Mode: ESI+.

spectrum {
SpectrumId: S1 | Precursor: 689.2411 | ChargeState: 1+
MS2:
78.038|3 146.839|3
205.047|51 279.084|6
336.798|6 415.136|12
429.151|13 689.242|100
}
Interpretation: Ion C32H42NaO15+, likely [M+Na]+ of C32H42O15; structure open. Retention 4.2 min.
Structure candidates for C32H42O15 [M+Na]+, most likely first: COc1cc(C(O)C(CO)Oc2c(OC)cc(C(O)C(CO)Oc3c(OC)cc(C(O)C(O)CO)cc3OC)cc2OC)ccc1O (in silico) (0.13); none of these (0.87)
Annotated peaks: 689.242 C32H42NaO15+ (precursor); 429.151 C21H26NaO8+; 415.136 C20H24NaO8+; 279.084 C12H16NaO6+; 205.047 C9H10NaO4+

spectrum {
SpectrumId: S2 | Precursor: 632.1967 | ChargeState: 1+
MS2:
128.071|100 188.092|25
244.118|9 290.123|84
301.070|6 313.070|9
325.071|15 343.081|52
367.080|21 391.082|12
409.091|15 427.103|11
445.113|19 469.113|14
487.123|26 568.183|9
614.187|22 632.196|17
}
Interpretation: Ion C30H34NO14+, likely [M+H]+ of C30H33NO14; structure open. Class: Flavonoids. Retention 4.2 min.
Annotated peaks: 632.196 C30H34NO14+ (precursor); 614.187 C30H32NO13+; 568.183 C29H30NO11+; 487.123 C24H23O11+; 469.113 C24H21O10+; 445.113 C22H21O10+; 427.103 C22H19O9+; 409.091 C22H17O8+; 391.082 C22H15O7+; 367.080 C20H15O7+; 343.081 C18H15O7+; 325.071 C18H13O6+; 313.070 C17H13O6+; 301.070 C16H13O6+; 290.123 C12H20NO7+; 244.118 C11H18NO5+; 188.092 C8H14NO4+; 128.071 C6H10NO2+

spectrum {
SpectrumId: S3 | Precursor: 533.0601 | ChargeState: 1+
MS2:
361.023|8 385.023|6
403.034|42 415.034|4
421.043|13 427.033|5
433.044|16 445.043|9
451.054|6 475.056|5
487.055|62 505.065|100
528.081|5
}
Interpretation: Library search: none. No confident formula. Neutral losses: CO to 505.065, CH2O2 to 487.055. Retention 4.2 min.

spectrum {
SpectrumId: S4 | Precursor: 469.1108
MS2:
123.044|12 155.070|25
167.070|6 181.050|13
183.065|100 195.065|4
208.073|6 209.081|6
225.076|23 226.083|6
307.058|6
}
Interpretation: Tentative composition C22H22NaO10+. Retention 4.1 min.
Annotated peaks: 307.058 C16H12NaO5+; 225.076 C11H13O5+; 209.081 C11H13O4+; 195.065 C10H11O4+; 183.065 C9H11O4+; 181.050 C9H9O4+; 167.070 C9H11O3+; 155.070 C8H11O3+; 123.044 C7H7O2+

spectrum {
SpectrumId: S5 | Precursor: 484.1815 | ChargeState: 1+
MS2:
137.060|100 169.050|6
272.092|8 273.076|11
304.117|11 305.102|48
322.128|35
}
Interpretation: Ion C22H30NO11+, likely [M+H]+ of C22H29NO11; structure open. Retention 3.1 min.
Annotated peaks: 322.128 C16H20NO6+; 305.102 C16H17O6+; 304.117 C16H18NO5+; 273.076 C15H13O5+; 272.092 C15H14NO4+; 169.050 C8H9O4+; 137.060 C8H9O2+

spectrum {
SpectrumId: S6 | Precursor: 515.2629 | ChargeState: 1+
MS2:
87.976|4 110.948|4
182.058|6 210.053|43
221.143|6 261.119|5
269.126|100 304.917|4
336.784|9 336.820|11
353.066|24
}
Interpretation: Tentative composition C28H36N4NaO4+. Retention 3.8 min.
Annotated peaks: 269.126 C14H18N2NaO2+; 210.053 C11H9NNaO2+; 182.058 C10H9NNaO+

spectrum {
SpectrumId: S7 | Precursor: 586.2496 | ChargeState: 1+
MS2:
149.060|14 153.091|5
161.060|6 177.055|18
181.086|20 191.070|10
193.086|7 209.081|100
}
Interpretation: [M+NH4]+ of C27H36O13; a weak lead is Citrusin B, COc1cc(C(O)C(CO)Oc2c(OC)cc(C=CCO)cc2OC)ccc1OC1OC(CO)C(O)C(O)C1O or something close to it. Retention 4.2 min.
Structure candidates for C27H36O13 [M+NH4]+, most likely first: Citrusin B, COc1cc(C(O)C(CO)Oc2c(OC)cc(C=CCO)cc2OC)ccc1OC1OC(CO)C(O)C(O)C1O (0.30); Guaiacylglycerol beta-sinapyl ether 7-O-glucoside, COc1cc(C(OC2OC(CO)C(O)C(O)C2O)C(CO)Oc2c(OC)cc(C=CCO)cc2OC)ccc1O (0.11); COc1cc(C(O)C(CO)Oc2c(OC)cc(C=CCOC3OC(CO)C(O)C(O)C3O)cc2OC)ccc1O (0.03); none of these (0.56)
Annotated peaks: 209.081 C11H13O4+; 193.086 C11H13O3+; 191.070 C11H11O3+; 181.086 C10H13O3+; 177.055 C10H9O3+; 161.060 C10H9O2+; 153.091 C9H13O2+; 149.060 C9H9O2+

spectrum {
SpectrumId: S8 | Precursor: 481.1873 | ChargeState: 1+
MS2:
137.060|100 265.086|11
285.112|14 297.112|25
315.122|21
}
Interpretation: Tentative composition C27H29O8+. Retention 4.2 min.
Annotated peaks: 315.122 C18H19O5+; 297.112 C18H17O4+; 285.112 C17H17O4+; 265.086 C17H13O3+; 137.060 C8H9O2+

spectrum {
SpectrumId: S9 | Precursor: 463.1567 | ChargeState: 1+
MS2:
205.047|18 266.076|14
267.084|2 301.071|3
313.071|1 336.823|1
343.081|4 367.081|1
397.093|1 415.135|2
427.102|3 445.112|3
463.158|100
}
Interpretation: [M+Na]+ of C21H28O10; a weak lead is COc1cc(C(O)C(CO)Oc2c(OC)cc(C(O)C(O)CO)cc2OC)ccc1O or something close to it. Retention 3.6 min.
Structure candidates for C21H28O10 [M+Na]+, most likely first: COc1cc(C(O)C(CO)Oc2c(OC)cc(C(O)C(O)CO)cc2OC)ccc1O (0.36); none of these (0.64)
Annotated peaks: 463.158 C21H28NaO10+ (precursor); 415.135 C20H24NaO8+; 343.081 C18H15O7+; 267.084 C11H16NaO6+; 266.076 C11H15NaO6+•; 205.047 C9H10NaO4+

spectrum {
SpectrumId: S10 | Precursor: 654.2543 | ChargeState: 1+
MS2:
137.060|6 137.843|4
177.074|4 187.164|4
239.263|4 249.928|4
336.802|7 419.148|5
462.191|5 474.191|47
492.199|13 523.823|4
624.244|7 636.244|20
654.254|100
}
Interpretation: Tentative composition C34H40NO12+. A better scan would help confirm this. Retention 4.1 min.
Annotated peaks: 654.254 C34H40NO12+ (precursor); 636.244 C34H38NO11+; 624.244 C33H38NO11+; 474.191 C28H28NO6+; 462.191 C27H28NO6+; 419.148 C25H23O6+; 137.060 C8H9O2+

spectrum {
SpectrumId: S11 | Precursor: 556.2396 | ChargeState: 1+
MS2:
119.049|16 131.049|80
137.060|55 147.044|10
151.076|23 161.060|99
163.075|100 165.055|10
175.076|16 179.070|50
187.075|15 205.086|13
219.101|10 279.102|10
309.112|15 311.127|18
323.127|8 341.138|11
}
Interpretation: [M+NH4]+ of C26H34O12; a weak lead is COc1cc(C(OC2OC(CO)C(O)C(O)C2O)C(CO)Oc2ccc(C=CCO)cc2OC)ccc1O or something close to it. Retention 3.9 min.
Structure candidates for C26H34O12 [M+NH4]+, most likely first: Citrusin A, COc1cc(C=CCO)ccc1OC(CO)C(O)c1ccc(OC2OC(CO)C(O)C(O)C2O)c(OC)c1 (0.30); COc1ccc(C(OC2OC(CO)C(O)C(O)C2O)C(CO)Oc2ccc(C=CCO)cc2OC)cc1O (0.13); COc1cc(C(OC2OC(CO)C(O)C(O)C2O)C(CO)Oc2ccc(C=CCO)cc2OC)ccc1O (0.11); COc1cc(C(O)C(CO)Oc2ccc(C=CCOC3OC(CO)C(O)C(O)C3O)cc2OC)ccc1O (0.07); COc1cc(C(O)C(COC2OC(CO)C(O)C(O)C2O)Oc2ccc(C=CCO)cc2OC)ccc1O (0.07); none of these (0.32)
Annotated peaks: 279.102 C18H15O3+; 219.101 C13H15O3+; 205.086 C12H13O3+; 187.075 C12H11O2+; 179.070 C10H11O3+; 175.076 C11H11O2+; 165.055 C9H9O3+; 163.075 C10H11O2+; 161.060 C10H9O2+; 151.076 C9H11O2+; 147.044 C9H7O2+; 137.060 C8H9O2+; 131.049 C9H7O+; 119.049 C8H7O+

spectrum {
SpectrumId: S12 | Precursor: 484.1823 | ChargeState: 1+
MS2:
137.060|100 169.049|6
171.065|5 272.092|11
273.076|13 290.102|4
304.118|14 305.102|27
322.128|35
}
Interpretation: Ion C22H30NO11+, likely [M+H]+ of C22H29NO11; structure open. Retention 1.9 min.
Annotated peaks: 322.128 C16H20NO6+; 305.102 C16H17O6+; 304.118 C16H18NO5+; 290.102 C15H16NO5+; 273.076 C15H13O5+; 272.092 C15H14NO4+; 171.065 C8H11O4+; 169.049 C8H9O4+; 137.060 C8H9O2+

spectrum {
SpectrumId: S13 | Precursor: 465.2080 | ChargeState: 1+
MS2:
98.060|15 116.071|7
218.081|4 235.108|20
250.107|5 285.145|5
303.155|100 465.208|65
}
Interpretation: [M+H]+ of C19H32N2O11; a weak lead is COC1=C(NC(CCC(N)=O)COC2OC(CO)C(O)C(O)C2O)CC(O)(CO)CC1=O or something close to it. Retention 1.9 min.
Structure candidates for C19H32N2O11 [M+H]+, most likely first: COC1=C(NC(CCC(N)=O)COC2OC(CO)C(O)C(O)C2O)CC(O)(CO)CC1=O (0.38); COC1=C(NC(CCC(N)=O)COC2C(CO)OC(O)C(O)C2O)CC(O)(CO)CC1=O (0.18); COC1=C(NC(CO)CCC(N)=O)CC(CO)(OC2C(CO)OC(O)C(O)C2O)CC1=O (0.03); none of these (0.41)
Annotated peaks: 465.208 C19H33N2O11+ (precursor); 303.155 C13H23N2O6+; 285.145 C13H21N2O5+; 250.107 C13H16NO4+; 235.108 C12H15N2O3+; 218.081 C12H12NO3+; 116.071 C5H10NO2+; 98.060 C5H8NO+

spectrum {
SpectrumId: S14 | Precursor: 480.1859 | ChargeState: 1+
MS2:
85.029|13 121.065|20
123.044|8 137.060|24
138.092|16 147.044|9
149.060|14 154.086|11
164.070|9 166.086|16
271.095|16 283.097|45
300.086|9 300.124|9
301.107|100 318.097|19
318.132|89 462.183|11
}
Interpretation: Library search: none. Ranked ion formulas (unconfirmed): C23H30NO10+ 0.89. The first would be C23H26O10 as [M+NH4]+. Assuming C23H30NO10+: assigned ions: 318.132 C17H20NO5+, 318.097 C16H16NO6+, 301.107 C17H17O5+, 300.124 C17H18NO4+, 300.086 C16H14NO5+, 283.097 C17H15O4+, 271.095 C16H15O4+, 166.086 C9H12NO2+, 164.070 C9H10NO2+, 154.086 C8H12NO2+, 149.060 C9H9O2+, 147.044 C9H7O2+, 137.060 C8H9O2+, 123.044 C7H7O2+, 121.065 C8H9O+, 85.029 C4H5O2+. Neutral losses: C6H10O5 to 318.132. Retention 1.9 min.

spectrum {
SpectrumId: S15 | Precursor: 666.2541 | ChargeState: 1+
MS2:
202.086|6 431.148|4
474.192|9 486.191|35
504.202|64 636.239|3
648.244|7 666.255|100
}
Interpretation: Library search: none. Ranked ion formulas (unconfirmed): C35H40NO12+ 0.84; C33H41NNaO12+ 0.15. Assuming C35H40NO12+: assigned ions: 648.244 C35H38NO11+, 504.202 C29H30NO7+, 486.191 C29H28NO6+, 474.192 C28H28NO6+, 431.148 C26H23O6+, 202.086 C12H12NO2+. Neutral losses: H2O to 648.244, C6H10O5 to 504.202, C6H12O6 to 486.191. Retention 4.2 min.

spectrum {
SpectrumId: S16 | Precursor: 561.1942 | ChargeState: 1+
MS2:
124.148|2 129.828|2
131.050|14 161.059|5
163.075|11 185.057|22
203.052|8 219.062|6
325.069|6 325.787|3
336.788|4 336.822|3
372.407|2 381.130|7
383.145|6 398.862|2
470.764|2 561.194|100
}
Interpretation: [M+Na]+ of C26H34O12; a weak lead is COc1cc(C(O)C(CO)Oc2ccc(C=CCOC3OC(CO)C(O)C(O)C3O)cc2OC)ccc1O or something close to it. Retention 4.1 min.
Structure candidates for C26H34O12 [M+Na]+, most likely first: COc1cc(C(O)C(CO)Oc2ccc(C=CCOC3OC(CO)C(O)C(O)C3O)cc2OC)ccc1O (0.14); COc1cc(C(OC2OC(CO)C(O)C(O)C2O)C(CO)Oc2ccc(C=CCO)cc2OC)ccc1O (0.05); none of these (0.81)
Annotated peaks: 561.194 C26H34NaO12+ (precursor); 383.145 C20H24NaO6+; 381.130 C20H22NaO6+; 325.069 C16H14NaO6+; 219.062 C10H12NaO4+; 203.052 C6H12NaO6+; 185.057 C10H10NaO2+; 163.075 C10H11O2+; 161.059 C10H9O2+; 131.050 C9H7O+

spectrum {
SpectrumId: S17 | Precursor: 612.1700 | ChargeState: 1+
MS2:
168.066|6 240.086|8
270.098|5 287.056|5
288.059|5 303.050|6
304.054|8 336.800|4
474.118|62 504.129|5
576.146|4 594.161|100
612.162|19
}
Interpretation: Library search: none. Ranked ion formulas (unconfirmed): C30H35BrN3O6+ 0.15. Neutral losses: H2O to 594.161. Low-mass fragments fit 168.066 C8H10NO3+. Retention 4.1 min.

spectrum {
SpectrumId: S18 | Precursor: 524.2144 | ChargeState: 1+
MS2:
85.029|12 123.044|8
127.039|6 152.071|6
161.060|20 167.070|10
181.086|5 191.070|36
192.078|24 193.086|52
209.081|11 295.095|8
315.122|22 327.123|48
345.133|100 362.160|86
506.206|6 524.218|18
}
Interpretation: Ion C25H34NO11+, likely [M+H]+ of C25H33NO11; structure open. Retention 1.9 min.
Annotated peaks: 524.218 C25H34NO11+ (precursor); 362.160 C19H24NO6+; 345.133 C19H21O6+; 327.123 C19H19O5+; 315.122 C18H19O5+; 209.081 C11H13O4+; 193.086 C11H13O3+; 192.078 C11H12O3+•; 191.070 C11H11O3+; 181.086 C10H13O3+; 167.070 C9H11O3+; 161.060 C10H9O2+; 152.071 C8H10NO2+; 127.039 C6H7O3+; 123.044 C7H7O2+; 85.029 C4H5O2+

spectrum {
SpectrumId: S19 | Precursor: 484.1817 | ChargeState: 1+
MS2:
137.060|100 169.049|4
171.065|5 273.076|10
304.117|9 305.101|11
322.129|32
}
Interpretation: Ion C22H30NO11+, likely [M+H]+ of C22H29NO11; structure open. Retention 2.3 min.
Annotated peaks: 322.129 C16H20NO6+; 305.101 C16H17O6+; 304.117 C16H18NO5+; 273.076 C15H13O5+; 171.065 C8H11O4+; 169.049 C8H9O4+; 137.060 C8H9O2+

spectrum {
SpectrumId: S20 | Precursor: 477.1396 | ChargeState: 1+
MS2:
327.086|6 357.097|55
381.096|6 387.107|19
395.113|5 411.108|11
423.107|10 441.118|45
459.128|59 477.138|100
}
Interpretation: [M+H]+ of C23H24O11; a weak lead is Orientin 7,3'-dimethyl ether, COc1cc(-c2cc(=O)c3c(O)cc(OC)c(C4OC(CO)C(O)C(O)C4O)c3o2)ccc1O or something close to it. Retention 1.9 min.
Annotated peaks: 477.138 C23H25O11+ (precursor); 459.128 C23H23O10+; 441.118 C23H21O9+; 423.107 C23H19O8+; 411.108 C22H19O8+; 395.113 C22H19O7+; 387.107 C20H19O8+; 381.096 C21H17O7+; 357.097 C19H17O7+; 327.086 C18H15O6+

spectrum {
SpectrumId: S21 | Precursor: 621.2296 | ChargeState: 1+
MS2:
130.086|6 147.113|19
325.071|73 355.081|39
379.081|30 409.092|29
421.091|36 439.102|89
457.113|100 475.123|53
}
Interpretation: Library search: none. No confident formula. Low-mass fragments fit 147.113 C6H15N2O2+, 130.086 C6H12NO2+. Retention 4.1 min.

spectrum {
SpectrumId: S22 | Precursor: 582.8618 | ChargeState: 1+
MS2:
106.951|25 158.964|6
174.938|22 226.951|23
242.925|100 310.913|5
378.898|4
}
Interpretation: Likely inorganic or metal-containing ion. Retention 1.8 min.

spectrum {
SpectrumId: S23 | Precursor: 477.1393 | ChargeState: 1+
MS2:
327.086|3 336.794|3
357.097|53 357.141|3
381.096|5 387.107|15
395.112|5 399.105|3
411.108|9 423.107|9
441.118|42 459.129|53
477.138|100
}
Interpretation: [M+H]+ of C23H24O11; a weak lead is Orientin 7,3'-dimethyl ether, COc1cc(-c2cc(=O)c3c(O)cc(OC)c(C4OC(CO)C(O)C(O)C4O)c3o2)ccc1O or something close to it. Retention 3.5 min.
Annotated peaks: 477.138 C23H25O11+ (precursor); 459.129 C23H23O10+; 441.118 C23H21O9+; 423.107 C23H19O8+; 411.108 C22H19O8+; 395.112 C22H19O7+; 387.107 C20H19O8+; 381.096 C21H17O7+; 357.097 C19H17O7+; 327.086 C18H15O6+

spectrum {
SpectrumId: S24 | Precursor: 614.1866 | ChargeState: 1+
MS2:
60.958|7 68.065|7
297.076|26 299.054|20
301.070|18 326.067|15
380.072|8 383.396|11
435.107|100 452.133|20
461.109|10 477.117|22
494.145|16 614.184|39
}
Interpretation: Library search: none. Ranked ion formulas (unconfirmed): C30H32NO13+ 0.65. Assuming C30H32NO13+: assigned ions: 494.145 C26H24NO9+, 477.117 C26H21O9+, 461.109 C22H21O11+, 452.133 C24H22NO8+, 435.107 C24H19O8+, 326.067 C17H12NO6+, 301.070 C16H13O6+, 299.054 C16H11O6+, 297.076 C17H13O5+. Neutral losses: C6H10O5 to 452.133. Retention 4.1 min.

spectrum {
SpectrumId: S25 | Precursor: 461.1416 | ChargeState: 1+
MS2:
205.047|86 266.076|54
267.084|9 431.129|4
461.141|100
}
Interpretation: Ion C21H26NaO10+, likely [M+Na]+ of C21H26O10; structure open. Retention 4.0 min.
Structure candidates for C21H26O10 [M+Na]+, most likely first: COc1cc(C(=O)C(CO)Oc2c(OC)cc(C(O)C(O)CO)cc2OC)ccc1O (in silico) (0.23); none of these (0.77)
Annotated peaks: 461.141 C21H26NaO10+ (precursor); 267.084 C11H16NaO6+; 266.076 C11H15NaO6+•; 205.047 C9H10NaO4+

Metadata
Organism: Cytisus scoparius
Instrument: Orbitrap Fusion
Study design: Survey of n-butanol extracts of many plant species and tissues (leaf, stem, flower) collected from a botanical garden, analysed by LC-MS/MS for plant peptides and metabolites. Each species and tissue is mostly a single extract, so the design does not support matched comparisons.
This injection: setting: botanical garden, adult live plants
Project: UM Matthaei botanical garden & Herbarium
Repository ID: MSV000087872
